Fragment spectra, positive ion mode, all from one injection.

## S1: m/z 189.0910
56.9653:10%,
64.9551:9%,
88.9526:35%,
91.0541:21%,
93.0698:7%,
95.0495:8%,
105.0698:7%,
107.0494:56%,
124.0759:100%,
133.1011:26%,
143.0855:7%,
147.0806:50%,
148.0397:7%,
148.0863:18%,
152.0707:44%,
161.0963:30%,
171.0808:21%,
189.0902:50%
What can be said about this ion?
Ion formula probably C12H13O2+. Retention time: 4.1 min.

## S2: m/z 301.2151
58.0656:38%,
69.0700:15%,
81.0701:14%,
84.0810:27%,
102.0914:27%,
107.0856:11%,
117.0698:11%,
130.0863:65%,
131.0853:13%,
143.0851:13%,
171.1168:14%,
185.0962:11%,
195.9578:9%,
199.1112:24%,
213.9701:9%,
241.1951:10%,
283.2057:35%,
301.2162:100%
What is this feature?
Neutral losses: H2O to 283.2057, C2H4O2 to 241.1951. Low-mass fragments fit 171.1168 C13H15+, 143.0851 C11H11+, 131.0853 C10H11+, 117.0698 C9H9+, 107.0856 C8H11+, 84.0810 C5H10N+, 81.0701 C6H9+, 69.0700 C5H9+, 58.0656 C3H8N+. Retention time: 4.8 min.

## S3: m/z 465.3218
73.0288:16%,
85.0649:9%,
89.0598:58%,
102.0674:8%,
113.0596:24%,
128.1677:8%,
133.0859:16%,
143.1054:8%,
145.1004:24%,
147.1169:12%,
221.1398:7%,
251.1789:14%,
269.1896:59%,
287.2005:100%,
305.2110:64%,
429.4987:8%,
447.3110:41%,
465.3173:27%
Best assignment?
C27H45O6+; most likely C27H44O6 as [M+H]+. No structure assigned. Class: Steroids and steroid derivatives. A better scan would help confirm this. Retention time: 4.1 min.
Annotated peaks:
73.0288 C3H5O2+
85.0649 C5H9O+
113.0596 C6H9O2+
145.1004 C11H13+
147.1169 C11H15+
251.1789 C19H23+
287.2005 C19H27O2+
305.2110 C19H29O3+
447.3110 C27H43O5+ (loss of H2O)
465.3173 C27H45O6+ (precursor)

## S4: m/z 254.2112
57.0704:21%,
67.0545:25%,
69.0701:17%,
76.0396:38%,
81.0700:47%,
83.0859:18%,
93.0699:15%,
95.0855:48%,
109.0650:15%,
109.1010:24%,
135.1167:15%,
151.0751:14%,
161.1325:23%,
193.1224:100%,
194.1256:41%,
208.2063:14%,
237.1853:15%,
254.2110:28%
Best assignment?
Ion formula C15H28NO2+; adduct and structure open. Retention time: 5.0 min.
Annotated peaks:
57.0704 C4H9+
67.0545 C5H7+
69.0701 C5H9+
76.0396 C2H6NO2+
81.0700 C6H9+
83.0859 C6H11+
93.0699 C7H9+
95.0855 C7H11+
109.0650 C7H9O+
109.1010 C8H13+
135.1167 C10H15+
161.1325 C12H17+ (loss of C3H11NO2)
208.2063 C14H26N+ (loss of CH2O2)
237.1853 C15H25O2+ (loss of NH3)
254.2110 C15H28NO2+ (precursor)

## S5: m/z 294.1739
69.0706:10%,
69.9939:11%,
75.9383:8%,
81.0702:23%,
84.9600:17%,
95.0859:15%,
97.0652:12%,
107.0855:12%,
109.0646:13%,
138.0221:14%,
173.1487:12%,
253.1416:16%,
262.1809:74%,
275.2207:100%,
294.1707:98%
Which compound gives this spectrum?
Low-mass fragments fit 107.0855 C8H11+, 95.0859 C7H11+, 81.0702 C6H9+, 69.0706 C5H9+. Retention time: 4.2 min.

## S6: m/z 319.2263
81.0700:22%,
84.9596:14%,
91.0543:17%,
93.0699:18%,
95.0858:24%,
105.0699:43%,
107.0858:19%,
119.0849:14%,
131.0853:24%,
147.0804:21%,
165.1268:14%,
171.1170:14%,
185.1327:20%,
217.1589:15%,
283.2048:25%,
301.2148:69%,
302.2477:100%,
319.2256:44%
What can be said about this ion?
Ion formula C20H31O3+; adduct and structure open. Retention time: 4.8 min.
Possible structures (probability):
0.30 Prostaglandin A1, CCCCCC(O)C=CC1C=CC(=O)C1CCCCCCC(=O)O as [M+H-H2O]+
0.09 CCCCCC1=C(C=CC(O)CCCCCCC(=O)O)C(=O)CC1 as [M+H-H2O]+
0.07 CCCCCC1C(=O)C=CC1C=CC(O)CCCCCCC(=O)O as [M+H-H2O]+
0.03 alprostadil, CCCCCC(O)C=CC1C(O)CC(=O)C1CCCCCCC(=O)O as [M+H-2H2O]+
0.51 none of these
Annotated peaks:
81.0700 C6H9+
91.0543 C7H7+
93.0699 C7H9+
95.0858 C7H11+
105.0699 C8H9+
107.0858 C8H11+
119.0849 C9H11+
131.0853 C10H11+
147.0804 C10H11O+
165.1268 C11H17O+
171.1170 C13H15+
185.1327 C14H17+
217.1589 C15H21O+
283.2048 C20H27O+ (loss of 2 H2O)
301.2148 C20H29O2+ (loss of H2O)
319.2256 C20H31O3+ (precursor)

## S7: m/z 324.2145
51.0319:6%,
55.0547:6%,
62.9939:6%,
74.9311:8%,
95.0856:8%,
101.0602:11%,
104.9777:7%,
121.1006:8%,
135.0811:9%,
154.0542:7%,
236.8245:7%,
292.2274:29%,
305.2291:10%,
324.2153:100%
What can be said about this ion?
Ion formula probably C16H31NNaO4+. Another ion of the same compound would help confirm this. Retention time: 4.5 min.

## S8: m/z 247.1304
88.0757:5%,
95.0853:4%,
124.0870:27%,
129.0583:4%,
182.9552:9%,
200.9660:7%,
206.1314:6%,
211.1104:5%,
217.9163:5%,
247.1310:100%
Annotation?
Ion formula C13H20NaO3+; adduct and structure open. Another ion of the same compound would help confirm this. Retention time: 4.8 min.

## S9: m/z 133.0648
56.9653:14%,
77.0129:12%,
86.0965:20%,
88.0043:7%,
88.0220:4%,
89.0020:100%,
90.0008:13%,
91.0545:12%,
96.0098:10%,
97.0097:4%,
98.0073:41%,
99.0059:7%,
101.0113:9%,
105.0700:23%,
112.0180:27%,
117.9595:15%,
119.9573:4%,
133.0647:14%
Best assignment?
Neutral losses: CO to 105.0700, C2H2O to 91.0545. Low-mass fragments fit 105.0700 C8H9+, 91.0545 C7H7+, 86.0965 C5H12N+. Retention time: 5.0 min.

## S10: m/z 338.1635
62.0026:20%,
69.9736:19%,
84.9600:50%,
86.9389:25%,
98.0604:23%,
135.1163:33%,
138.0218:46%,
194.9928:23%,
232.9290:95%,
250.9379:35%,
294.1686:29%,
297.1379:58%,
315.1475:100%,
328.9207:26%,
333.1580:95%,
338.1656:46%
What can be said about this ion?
Low-mass fragments fit 135.1163 C10H15+, 98.0604 C5H8NO+. Retention time: 5.3 min.

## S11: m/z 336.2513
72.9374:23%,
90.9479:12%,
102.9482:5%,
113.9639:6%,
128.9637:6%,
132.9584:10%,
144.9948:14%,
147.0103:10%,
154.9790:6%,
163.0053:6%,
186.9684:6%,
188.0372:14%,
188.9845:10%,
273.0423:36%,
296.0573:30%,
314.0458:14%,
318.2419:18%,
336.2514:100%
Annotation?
Neutral losses: H2O to 318.2419. Retention time: 4.4 min.

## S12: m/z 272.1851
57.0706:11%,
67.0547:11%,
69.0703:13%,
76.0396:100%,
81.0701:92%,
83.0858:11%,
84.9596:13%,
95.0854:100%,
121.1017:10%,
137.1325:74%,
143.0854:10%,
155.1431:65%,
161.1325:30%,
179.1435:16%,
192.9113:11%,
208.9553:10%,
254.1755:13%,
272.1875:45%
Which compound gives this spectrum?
Tentatively the lipid FA 12:1;O amide of glycine (C14H25NO4, [M+H]+). Retention time: 4.7 min.
Annotated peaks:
57.0706 C4H9+
67.0547 C5H7+
69.0703 C5H9+
76.0396 C2H6NO2+
81.0701 C6H9+
83.0858 C6H11+
95.0854 C7H11+
121.1017 C9H13+
137.1325 C10H17+
143.0854 C11H11+
155.1431 C10H19O+
161.1325 C12H17+
179.1435 C12H19O+ (loss of C2H7NO3)
254.1755 C14H24NO3+ (loss of H2O)
272.1875 C14H26NO4+ (precursor)

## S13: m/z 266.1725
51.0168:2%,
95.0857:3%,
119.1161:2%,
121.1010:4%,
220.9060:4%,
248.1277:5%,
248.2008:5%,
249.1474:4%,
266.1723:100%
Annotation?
Ion formula probably C13H25NNaO3+. Another ion of the same compound would help confirm this. Retention time: 4.3 min.

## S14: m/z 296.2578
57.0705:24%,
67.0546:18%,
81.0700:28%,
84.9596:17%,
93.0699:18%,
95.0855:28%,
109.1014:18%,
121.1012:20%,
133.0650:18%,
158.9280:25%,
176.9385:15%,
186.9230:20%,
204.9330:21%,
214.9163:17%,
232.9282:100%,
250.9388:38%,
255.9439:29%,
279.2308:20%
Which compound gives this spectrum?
Ion formula probably C18H34NO2+. A better scan would help confirm this. Much of the strong signal is not assigned to this ion. Retention time: 5.3 min.

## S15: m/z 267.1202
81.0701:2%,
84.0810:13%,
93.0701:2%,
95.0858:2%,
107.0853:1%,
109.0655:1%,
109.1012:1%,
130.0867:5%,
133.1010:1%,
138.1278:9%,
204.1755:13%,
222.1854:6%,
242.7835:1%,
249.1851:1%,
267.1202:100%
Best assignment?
Low-mass fragments fit 130.0867 C6H12NO2+, 109.1012 C8H13+, 109.0655 C7H9O+, 107.0853 C8H11+, 95.0858 C7H11+, 93.0701 C7H9+, 84.0810 C5H10N+, 81.0701 C6H9+. Retention time: 4.2 min.

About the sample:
Source: Mus musculus
Mass spectrometer: Q Exactive
Strain: C57BL/6N
Health: healthy
Treatment: control (no sleep deprivation)
Method: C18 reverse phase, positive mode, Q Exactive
Extract: methanol-water (4:1)
Material: serum
Dataset: ONR Primary - plasma
Keywords: sleep, GNPS, plasma, metabolomics
